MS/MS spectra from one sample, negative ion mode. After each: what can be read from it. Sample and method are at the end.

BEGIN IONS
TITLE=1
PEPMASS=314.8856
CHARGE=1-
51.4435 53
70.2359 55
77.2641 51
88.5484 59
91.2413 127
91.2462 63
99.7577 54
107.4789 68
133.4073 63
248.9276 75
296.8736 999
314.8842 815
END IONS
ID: Likely inorganic or metal-containing ion. This scan alone may not settle the call. tR 1186 s. Energy setting: 35.

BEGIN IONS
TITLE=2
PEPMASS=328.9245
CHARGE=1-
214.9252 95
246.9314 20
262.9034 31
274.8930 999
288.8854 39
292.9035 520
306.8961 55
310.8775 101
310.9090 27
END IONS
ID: Likely inorganic or metal-containing ion. tR 1175 s. Energy setting: 35.

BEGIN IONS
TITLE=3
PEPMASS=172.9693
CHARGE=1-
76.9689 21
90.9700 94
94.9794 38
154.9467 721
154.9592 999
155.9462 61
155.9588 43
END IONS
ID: Likely inorganic or metal-containing ion. The spectrum may be mixed. tR 1165 s. Energy setting: 35.

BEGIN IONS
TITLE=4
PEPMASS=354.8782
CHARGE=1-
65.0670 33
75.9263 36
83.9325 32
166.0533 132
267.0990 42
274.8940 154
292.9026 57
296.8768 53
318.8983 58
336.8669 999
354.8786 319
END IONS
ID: Likely inorganic or metal-containing ion. tR 1179 s. Energy setting: 35.

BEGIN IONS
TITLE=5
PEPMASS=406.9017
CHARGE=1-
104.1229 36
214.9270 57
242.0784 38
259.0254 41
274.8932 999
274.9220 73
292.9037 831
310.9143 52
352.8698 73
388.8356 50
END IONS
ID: Likely inorganic or metal-containing ion. tR 1186 s. Energy setting: 35.

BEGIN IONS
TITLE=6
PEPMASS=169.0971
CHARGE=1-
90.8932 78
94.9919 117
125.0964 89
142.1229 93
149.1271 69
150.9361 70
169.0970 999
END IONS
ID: The ion is C8H13N2O2-. This scan alone may not settle the call. tR 1168 s. Energy setting: 35.

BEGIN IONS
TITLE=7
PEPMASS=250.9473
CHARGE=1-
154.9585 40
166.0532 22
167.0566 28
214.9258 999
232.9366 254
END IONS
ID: Likely inorganic or metal-containing ion. tR 1165 s. Energy setting: 35.

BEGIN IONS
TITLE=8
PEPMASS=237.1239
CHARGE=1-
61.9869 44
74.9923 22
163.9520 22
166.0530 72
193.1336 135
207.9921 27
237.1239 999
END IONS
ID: Tentative composition C12H17N2O3-. This scan alone may not settle the call. tR 1172 s. Energy setting: 35.

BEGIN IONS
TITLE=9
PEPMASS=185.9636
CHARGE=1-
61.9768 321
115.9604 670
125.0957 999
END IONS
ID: Likely inorganic or metal-containing ion. This scan alone may not settle the call. tR 1154 s. Energy setting: 35.

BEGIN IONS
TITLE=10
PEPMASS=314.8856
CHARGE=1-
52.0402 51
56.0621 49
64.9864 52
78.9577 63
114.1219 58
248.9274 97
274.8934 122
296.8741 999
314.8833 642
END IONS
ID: Likely inorganic or metal-containing ion. This scan alone may not settle the call. tR 1158 s. Energy setting: 35.

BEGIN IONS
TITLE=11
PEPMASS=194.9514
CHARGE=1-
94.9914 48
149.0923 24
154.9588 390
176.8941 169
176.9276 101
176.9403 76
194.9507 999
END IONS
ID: Likely inorganic or metal-containing ion. tR 1183 s. Energy setting: 35.

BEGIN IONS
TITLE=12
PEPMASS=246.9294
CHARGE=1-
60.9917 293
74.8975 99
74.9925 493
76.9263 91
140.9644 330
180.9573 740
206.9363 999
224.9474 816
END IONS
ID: Likely inorganic or metal-containing ion. tR 1172 s. Energy setting: 35.

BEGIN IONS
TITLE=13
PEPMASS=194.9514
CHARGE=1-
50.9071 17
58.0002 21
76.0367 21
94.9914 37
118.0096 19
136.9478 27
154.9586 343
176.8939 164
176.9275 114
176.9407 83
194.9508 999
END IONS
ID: Likely inorganic or metal-containing ion. tR 1157 s. Energy setting: 35.

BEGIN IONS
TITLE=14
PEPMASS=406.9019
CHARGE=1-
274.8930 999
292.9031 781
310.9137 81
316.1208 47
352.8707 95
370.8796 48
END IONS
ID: Likely inorganic or metal-containing ion. tR 1161 s. Energy setting: 35.

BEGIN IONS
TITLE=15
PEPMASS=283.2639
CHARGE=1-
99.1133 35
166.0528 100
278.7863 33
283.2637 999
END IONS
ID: The ion is C18H35O2-. tR 1161 s. Energy setting: 35.

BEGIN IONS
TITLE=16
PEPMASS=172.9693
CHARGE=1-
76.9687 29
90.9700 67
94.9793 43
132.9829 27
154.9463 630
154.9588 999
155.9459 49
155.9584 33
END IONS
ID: Likely inorganic or metal-containing ion. tR 1189 s. Energy setting: 35.

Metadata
Organism: Mus musculus
Acquired on: Thermo Q Exactive Orbitrap
Treatment: 13C-glucose infusion of dam for 3 hours
Material: fetal brain
Time: embryonic day 18
Genotype: Akita diabetic dam
Health: diabetic pregnancy (hyperglycemic)
Run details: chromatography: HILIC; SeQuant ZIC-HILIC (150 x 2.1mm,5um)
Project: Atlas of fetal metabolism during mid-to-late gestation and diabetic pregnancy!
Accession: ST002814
